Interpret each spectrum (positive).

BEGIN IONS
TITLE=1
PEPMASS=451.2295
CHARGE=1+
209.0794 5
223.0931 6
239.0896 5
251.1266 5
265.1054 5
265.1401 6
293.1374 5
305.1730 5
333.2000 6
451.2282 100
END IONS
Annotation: Fragment formulas: 265.1401 C13H22NaO4+, 223.0931 C10H16NaO4+, 209.0794 C11H13O4+. Ion formula probably C22H36NaO8+. tR 436 s.

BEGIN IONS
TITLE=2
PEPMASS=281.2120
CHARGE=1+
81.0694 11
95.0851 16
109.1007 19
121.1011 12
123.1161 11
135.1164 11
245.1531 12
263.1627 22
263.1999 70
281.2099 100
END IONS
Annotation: Fragments with one fitting formula: 135.1164 C10H15+, 121.1011 C9H13+, 109.1007 C8H13+, 95.0851 C7H11+, 81.0694 C6H9+. tR 512 s.

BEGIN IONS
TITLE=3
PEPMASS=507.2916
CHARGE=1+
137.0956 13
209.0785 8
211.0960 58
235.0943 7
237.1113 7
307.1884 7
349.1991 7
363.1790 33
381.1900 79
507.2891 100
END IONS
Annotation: Ion formula probably C26H44NaO8+. A better scan would help confirm this. tR 543 s.

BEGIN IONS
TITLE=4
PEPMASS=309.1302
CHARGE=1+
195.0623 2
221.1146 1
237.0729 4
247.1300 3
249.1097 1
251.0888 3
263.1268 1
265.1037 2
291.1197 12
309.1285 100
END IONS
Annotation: Fragments: 291.1197 C14H20NaO5+, 265.1037 C12H18NaO5+, 251.0888 C11H16NaO5+, 247.1300 C13H20NaO3+, 237.0729 C10H14NaO5+, 195.0623 C8H12NaO4+. Ion C14H22NaO6+, likely [M+Na]+ of C14H22O6; structure open. tR 215 s.

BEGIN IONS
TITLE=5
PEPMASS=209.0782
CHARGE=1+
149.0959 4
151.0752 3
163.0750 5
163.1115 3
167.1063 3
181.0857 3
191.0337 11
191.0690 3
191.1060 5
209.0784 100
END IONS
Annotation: Unknown. tR 189 s.

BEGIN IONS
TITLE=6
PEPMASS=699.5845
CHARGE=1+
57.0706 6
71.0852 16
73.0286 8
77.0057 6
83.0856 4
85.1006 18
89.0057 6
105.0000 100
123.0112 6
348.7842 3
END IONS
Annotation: Fragments with one fitting formula: 85.1006 C6H13+, 73.0286 C3H5O2+, 71.0852 C5H11+. tR 807 s.

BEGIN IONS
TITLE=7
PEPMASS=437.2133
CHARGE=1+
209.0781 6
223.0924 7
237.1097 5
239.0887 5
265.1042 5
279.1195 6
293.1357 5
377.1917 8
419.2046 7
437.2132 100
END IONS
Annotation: Ion formula probably C21H34NaO8+. tR 387 s.

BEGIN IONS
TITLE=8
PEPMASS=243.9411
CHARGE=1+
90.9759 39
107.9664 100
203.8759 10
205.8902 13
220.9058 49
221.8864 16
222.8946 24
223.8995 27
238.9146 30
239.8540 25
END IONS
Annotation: Reads as inorganic or metal-containing ion. tR 836 s.

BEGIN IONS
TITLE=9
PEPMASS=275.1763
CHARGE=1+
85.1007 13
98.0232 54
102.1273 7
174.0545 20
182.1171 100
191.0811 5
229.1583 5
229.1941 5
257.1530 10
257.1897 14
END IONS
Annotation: Fragments with one fitting formula: 102.1273 C6H16N+, 98.0232 C4H4NO2+, 85.1007 C6H13+. tR 511 s.

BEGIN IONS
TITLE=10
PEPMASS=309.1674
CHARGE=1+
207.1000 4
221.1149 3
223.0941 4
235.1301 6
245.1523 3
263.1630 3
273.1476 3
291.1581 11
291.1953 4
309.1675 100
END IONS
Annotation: Ion formula probably C15H26NaO5+. A better scan would help confirm this. tR 358 s.

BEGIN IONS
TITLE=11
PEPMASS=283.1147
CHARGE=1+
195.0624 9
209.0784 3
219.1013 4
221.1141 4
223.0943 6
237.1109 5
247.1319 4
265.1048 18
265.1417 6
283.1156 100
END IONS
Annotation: Assigned ions: 265.1048 C12H18NaO5+, 195.0624 C8H12NaO4+. Ion formula probably C12H20NaO6+. tR 228 s.

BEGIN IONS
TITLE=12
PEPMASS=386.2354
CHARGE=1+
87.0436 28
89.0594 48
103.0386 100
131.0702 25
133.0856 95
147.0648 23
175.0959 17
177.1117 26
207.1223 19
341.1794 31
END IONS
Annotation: Formula candidates: C20H36NO4S+ (score 0.74, explains 65%). The first would be C20H35NO4S as [M+H]+. Fragments with one fitting formula: 133.0856 C6H13O3+, 131.0702 C6H11O3+, 103.0386 C4H7O3+, 89.0594 C4H9O2+, 87.0436 C4H7O2+. Commonly read as 133.0856 (polyethylene glycol unit), 89.0594 (polyethylene glycol unit), though other structures fit. tR 181 s.

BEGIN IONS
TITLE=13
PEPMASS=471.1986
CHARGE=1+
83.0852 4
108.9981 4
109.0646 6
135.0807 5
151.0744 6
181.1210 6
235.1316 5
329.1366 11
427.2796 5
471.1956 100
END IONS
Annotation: Ion formula probably C24H32NaO8+. Another ion of the same compound would help confirm this. tR 566 s.

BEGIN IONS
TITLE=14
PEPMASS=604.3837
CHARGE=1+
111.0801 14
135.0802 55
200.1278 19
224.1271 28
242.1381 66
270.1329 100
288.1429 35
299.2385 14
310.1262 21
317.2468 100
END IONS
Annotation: Fragments with one fitting formula: 135.0802 C9H11O+, 111.0801 C7H11O+. tR 571 s.

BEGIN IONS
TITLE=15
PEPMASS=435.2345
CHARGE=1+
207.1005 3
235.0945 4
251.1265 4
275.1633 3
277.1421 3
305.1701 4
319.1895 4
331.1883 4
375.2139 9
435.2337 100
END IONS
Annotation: Ion formula probably C22H36NaO7+. tR 460 s.

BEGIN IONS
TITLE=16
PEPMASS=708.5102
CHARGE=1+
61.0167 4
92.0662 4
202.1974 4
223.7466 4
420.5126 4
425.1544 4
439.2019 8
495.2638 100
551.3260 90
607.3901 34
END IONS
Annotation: Formula candidates: C44H71NO4P+ (score 0.22, explains 55%). tR 828 s.

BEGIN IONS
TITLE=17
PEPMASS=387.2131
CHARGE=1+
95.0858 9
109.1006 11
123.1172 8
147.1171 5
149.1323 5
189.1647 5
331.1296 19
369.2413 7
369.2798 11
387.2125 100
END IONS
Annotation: Ion formula probably C21H32NaO5+. tR 580 s.

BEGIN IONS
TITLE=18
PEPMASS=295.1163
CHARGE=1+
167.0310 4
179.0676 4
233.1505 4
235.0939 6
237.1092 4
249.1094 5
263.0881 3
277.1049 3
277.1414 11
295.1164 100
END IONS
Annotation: Ion formula probably C15H19O6+. May be an in-source fragment. tR 271 s.

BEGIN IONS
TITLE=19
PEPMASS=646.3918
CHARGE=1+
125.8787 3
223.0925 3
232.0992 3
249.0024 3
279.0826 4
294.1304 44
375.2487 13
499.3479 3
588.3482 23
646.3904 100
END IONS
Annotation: Ion formula probably C34H57NNaO9+. Another ion of the same compound would help confirm this. tR 571 s.

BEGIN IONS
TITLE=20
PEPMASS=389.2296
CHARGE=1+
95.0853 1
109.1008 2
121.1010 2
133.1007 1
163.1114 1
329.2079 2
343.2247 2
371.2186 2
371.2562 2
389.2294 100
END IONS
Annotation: Fragment formulas: 371.2186 C21H32NaO4+, 329.2079 C19H30NaO3+, 163.1114 C11H15O+, 121.1010 C9H13+, 109.1008 C8H13+, 95.0853 C7H11+. Ion formula probably C21H34NaO5+. tR 537 s.

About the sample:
Source given for the study: environmental samples
Mass spectrometer: LTQ Orbitrap Elite
Sample: material: sea spray aerosol on filter
Study: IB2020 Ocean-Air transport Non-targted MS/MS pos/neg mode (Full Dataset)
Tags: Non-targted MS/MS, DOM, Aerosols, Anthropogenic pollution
